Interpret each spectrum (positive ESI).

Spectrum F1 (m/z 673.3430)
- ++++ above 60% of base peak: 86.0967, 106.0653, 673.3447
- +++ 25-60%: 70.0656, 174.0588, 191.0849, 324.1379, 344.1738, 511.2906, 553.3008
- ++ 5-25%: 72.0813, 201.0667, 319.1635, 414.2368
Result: Ion C32H50N4NaO10+, likely [M+Na]+ of C32H50N4O10; structure open. This scan alone may not settle the call. RT 3.4 min.
Fragment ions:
- 673.3447 C32H50N4NaO10+ precursor
- 414.2368 C21H33N3NaO4+
- 344.1738 C20H23N3NaO+
- 319.1635 C15H24N2NaO4+
- 201.0667 C11H9N2O2+
- 191.0849 C15H11+
- 106.0653 C7H8N+
- 86.0967 C5H12N+
- 72.0813 C4H10N+
- 70.0656 C4H8N+

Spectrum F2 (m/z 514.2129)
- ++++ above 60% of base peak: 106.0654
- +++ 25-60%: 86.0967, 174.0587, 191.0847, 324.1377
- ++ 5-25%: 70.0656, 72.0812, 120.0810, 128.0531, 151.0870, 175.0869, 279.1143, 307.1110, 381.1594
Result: Ion C25H32N5O5S+, likely [M+H]+ of C25H31N5O5S; structure open. RT 3.4 min.
Fragment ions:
- 381.1594 C17H25N4O4S+ (C8H7NO lost)
- 307.1110 C15H19N2O3S+
- 191.0847 C7H15N2O2S+
- 175.0869 C10H11N2O+
- 174.0587 C7H12NO2S+
- 151.0870 C8H11N2O+
- 128.0531 C6H10NS+
- 120.0810 C8H10N+
- 106.0654 C7H8N+
- 86.0967 C5H12N+
- 72.0812 C4H10N+
- 70.0656 C4H8N+

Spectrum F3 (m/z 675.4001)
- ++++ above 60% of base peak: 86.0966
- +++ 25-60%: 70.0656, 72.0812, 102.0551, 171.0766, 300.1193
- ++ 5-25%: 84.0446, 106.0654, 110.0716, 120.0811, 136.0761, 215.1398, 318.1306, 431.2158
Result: Fragments with one fitting formula: 171.0766 C7H11N2O3+, 136.0761 C8H10NO+, 120.0811 C8H10N+, 110.0716 C5H8N3+, 106.0654 C7H8N+, 102.0551 C4H8NO2+, 86.0966 C5H12N+, 84.0446 C4H6NO+, 72.0812 C4H10N+, 70.0656 C4H8N+. RT 3.4 min.

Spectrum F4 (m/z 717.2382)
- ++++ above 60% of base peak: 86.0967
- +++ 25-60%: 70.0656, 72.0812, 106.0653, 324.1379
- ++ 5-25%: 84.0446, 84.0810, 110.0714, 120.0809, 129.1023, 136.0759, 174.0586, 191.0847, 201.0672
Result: Ion formula probably C32H41N6O9S2+. Likely class: Carboxylic acids and derivatives. RT 3.4 min.
Fragment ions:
- 191.0847 C7H15N2O2S+
- 174.0586 C7H12NO2S+
- 136.0759 C8H10NO+
- 129.1023 C6H13N2O+
- 120.0809 C8H10N+
- 110.0714 C5H8N3+
- 106.0653 C7H8N+
- 86.0967 C5H12N+
- 84.0810 C5H10N+
- 84.0446 C4H6NO+
- 72.0812 C4H10N+
- 70.0656 C4H8N+

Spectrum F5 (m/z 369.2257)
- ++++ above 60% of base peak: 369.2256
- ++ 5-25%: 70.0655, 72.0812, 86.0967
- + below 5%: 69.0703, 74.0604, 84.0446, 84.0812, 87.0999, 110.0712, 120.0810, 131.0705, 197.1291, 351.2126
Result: Fragments with one fitting formula: 131.0705 C6H11O3+, 120.0810 C8H10N+, 110.0712 C5H8N3+, 86.0967 C5H12N+, 84.0812 C5H10N+, 84.0446 C4H6NO+, 74.0604 C3H8NO+, 72.0812 C4H10N+, 70.0655 C4H8N+, 69.0703 C5H9+. Candidate ion formulas, none certain: C16H29N6O4+ (score 0.34, explains 81%). RT 3.4 min.

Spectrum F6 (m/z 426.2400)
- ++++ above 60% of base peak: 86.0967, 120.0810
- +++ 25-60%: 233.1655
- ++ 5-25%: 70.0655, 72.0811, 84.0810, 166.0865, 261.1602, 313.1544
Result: [M+H]+ of C24H31N3O4; a weak lead is Leu-Phe-Phe, CC(C)CC(N)C(=O)NC(Cc1ccccc1)C(=O)NC(Cc1ccccc1)C(=O)O or something close to it. Likely class: Polypeptides. RT 3.5 min.
Fragment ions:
- 313.1544 C18H21N2O3+ (C6H11NO lost)
- 261.1602 C15H21N2O2+ (C9H11NO2 lost)
- 233.1655 C14H21N2O+ (C10H11NO3 lost)
- 166.0865 C9H12NO2+
- 120.0810 C8H10N+
- 86.0967 C5H12N+
- 84.0810 C5H10N+
- 72.0811 C4H10N+
- 70.0655 C4H8N+
Ranked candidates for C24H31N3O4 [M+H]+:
- Phe-Leu-Phe, CC(C)CC(NC(=O)C(N)Cc1ccccc1)C(=O)NC(Cc1ccccc1)C(=O)O 25%
- Leu-Phe-Phe, CC(C)CC(N)C(=O)NC(Cc1ccccc1)C(=O)NC(Cc1ccccc1)C(=O)O 14%
- Phe-Phe-Leu, CC(C)CC(NC(=O)C(Cc1ccccc1)NC(=O)C(N)Cc1ccccc1)C(=O)O 4%
- Phe-Ile-Phe, CCC(C)C(NC(=O)C(N)Cc1ccccc1)C(=O)NC(Cc1ccccc1)C(=O)O 3%
- none of these 54%

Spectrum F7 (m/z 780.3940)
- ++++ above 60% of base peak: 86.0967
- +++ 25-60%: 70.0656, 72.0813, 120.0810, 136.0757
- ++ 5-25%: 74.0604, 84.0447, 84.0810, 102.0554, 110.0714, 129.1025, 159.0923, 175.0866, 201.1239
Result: Fragments with one fitting formula: 159.0923 C10H11N2+, 136.0757 C8H10NO+, 129.1025 C6H13N2O+, 120.0810 C8H10N+, 110.0714 C5H8N3+, 102.0554 C4H8NO2+, 86.0967 C5H12N+, 84.0810 C5H10N+, 84.0447 C4H6NO+, 74.0604 C3H8NO+, 72.0813 C4H10N+, 70.0656 C4H8N+. RT 3.5 min.

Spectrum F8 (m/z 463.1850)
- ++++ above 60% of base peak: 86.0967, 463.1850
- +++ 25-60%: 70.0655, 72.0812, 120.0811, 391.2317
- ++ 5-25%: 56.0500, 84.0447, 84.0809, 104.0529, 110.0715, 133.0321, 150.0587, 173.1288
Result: [M+Na]+ of C24H28N2O6; best candidate, uncertain: Diferuloyl putrescine, COc1cc(C=CC(=O)NCCCCNC(=O)C=Cc2ccc(O)c(OC)c2)ccc1O. Likely class: Cinnamic acids and derivatives. RT 3.5 min.
Fragment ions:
- 463.1850 C24H28N2NaO6+ precursor
- 173.1288 C8H17N2O2+
- 120.0811 C8H10N+
- 86.0967 C5H12N+
- 84.0809 C5H10N+
- 84.0447 C4H6NO+
- 72.0812 C4H10N+
- 70.0655 C4H8N+
- 56.0500 C3H6N+
Ranked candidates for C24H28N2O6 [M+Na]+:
- Diferuloyl putrescine, COc1cc(C=CC(=O)NCCCCNC(=O)C=Cc2ccc(O)c(OC)c2)ccc1O 63%
- COc1ccc(C=CC(=O)NCCCCNC(=O)C=Cc2ccc(OC)c(O)c2)cc1O 5%
- none of these 32%

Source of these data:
Organism or sample type: Mus musculus
Acquired on: Q Exactive
Material: caecum
Method: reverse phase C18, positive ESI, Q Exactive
Extract: methanol-water (1:1)
Data set: ABX 3D Mouse Plates 1-16
